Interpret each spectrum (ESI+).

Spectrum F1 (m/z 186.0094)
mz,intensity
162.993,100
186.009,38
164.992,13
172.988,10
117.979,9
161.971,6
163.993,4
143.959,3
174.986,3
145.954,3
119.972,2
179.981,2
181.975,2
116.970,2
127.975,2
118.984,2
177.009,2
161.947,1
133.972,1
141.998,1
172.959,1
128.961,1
Reads as iron adduct ion (FeC5H10N2O2+). tR 14.7 min.

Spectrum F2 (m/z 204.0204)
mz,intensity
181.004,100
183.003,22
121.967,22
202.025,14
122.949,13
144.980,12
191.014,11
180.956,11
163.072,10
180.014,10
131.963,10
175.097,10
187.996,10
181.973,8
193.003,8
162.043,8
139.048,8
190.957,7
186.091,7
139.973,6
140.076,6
Reads as iron adduct ion (FeC5H12N2O3+). A better scan would help confirm this. tR 13.6 min.

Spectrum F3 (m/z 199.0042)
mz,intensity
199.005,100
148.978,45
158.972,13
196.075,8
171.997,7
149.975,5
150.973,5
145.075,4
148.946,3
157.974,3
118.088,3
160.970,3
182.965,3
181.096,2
Reads as inorganic or metal-containing ion. tR 12.9 min.

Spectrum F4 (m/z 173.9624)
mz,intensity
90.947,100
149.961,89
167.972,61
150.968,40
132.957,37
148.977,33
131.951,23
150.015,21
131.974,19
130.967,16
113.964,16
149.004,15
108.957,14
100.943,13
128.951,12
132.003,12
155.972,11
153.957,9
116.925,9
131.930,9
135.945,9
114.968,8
Reads as inorganic or metal-containing ion. tR 15.0 min.

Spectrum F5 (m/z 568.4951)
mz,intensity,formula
191.180,100,C14H23+
153.131,39,
135.116,28,C10H15+
95.084,23,C7H11+
565.451,20,
281.249,19,C18H33O2+
566.468,16,
565.492,15,
109.102,14,C8H13+
343.303,14,
436.814,13,
76.987,12,CHO4+
282.257,12,
363.252,12,
430.915,12,
311.232,12,
499.404,12,
192.189,11,
83.082,11,
97.066,11,C6H9O+
197.097,11,C14H13O+
299.264,11,
Best ion formula, uncertain: C34H66NO5+. tR 13.0 min.

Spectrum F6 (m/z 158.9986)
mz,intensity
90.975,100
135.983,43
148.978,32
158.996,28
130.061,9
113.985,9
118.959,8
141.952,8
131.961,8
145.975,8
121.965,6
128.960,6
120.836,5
Reads as inorganic or metal-containing ion. tR 13.3 min.

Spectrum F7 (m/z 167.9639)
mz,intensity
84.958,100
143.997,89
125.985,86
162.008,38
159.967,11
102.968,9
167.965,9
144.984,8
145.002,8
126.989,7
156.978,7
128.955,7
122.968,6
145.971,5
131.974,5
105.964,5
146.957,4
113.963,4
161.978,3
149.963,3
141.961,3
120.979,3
Reads as inorganic or metal-containing ion. tR 14.8 min.

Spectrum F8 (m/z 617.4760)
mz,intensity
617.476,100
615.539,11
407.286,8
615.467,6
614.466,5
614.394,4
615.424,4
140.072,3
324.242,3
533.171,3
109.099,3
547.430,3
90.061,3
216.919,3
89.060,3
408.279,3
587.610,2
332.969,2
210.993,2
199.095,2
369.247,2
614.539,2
No formula scored well. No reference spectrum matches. tR 12.8 min.

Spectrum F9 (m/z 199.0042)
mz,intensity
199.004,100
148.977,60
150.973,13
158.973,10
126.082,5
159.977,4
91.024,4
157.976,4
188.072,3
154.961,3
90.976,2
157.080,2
Reads as inorganic or metal-containing ion. tR 14.0 min.

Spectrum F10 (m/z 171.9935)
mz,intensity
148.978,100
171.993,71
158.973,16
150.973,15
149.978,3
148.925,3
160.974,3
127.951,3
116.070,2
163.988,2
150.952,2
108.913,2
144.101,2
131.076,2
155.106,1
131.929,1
Reads as inorganic or metal-containing ion. tR 13.2 min.

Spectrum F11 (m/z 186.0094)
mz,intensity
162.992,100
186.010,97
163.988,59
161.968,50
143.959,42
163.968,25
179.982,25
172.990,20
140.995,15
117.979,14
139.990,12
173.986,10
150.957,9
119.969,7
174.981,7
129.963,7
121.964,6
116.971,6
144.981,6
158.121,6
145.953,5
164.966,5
Best ion formula, uncertain: C7H5N3NaS+. This ion alone may not settle the call. Some main peaks are unassigned, so the spectrum may be mixed. tR 13.8 min.

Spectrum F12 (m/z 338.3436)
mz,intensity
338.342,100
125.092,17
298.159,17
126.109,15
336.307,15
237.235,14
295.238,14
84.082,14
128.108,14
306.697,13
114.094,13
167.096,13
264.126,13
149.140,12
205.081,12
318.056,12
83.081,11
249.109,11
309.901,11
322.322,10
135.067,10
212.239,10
Best ion formula, uncertain: C22H44NO+. The call may need more than this one scan. tR 13.2 min.

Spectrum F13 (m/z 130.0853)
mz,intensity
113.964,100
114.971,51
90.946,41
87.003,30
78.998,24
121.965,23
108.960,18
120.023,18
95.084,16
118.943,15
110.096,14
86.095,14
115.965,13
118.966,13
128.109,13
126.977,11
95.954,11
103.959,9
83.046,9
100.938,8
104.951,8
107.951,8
Precursor loses CO2 to 86.095. No formula scored well. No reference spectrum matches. tR 15.0 min.

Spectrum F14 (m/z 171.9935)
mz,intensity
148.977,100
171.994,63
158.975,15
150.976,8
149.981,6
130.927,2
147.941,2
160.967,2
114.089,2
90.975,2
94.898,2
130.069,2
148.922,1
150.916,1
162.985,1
Reads as inorganic or metal-containing ion. tR 13.7 min.

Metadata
MS platform: maXis
Run type: blank
Dataset: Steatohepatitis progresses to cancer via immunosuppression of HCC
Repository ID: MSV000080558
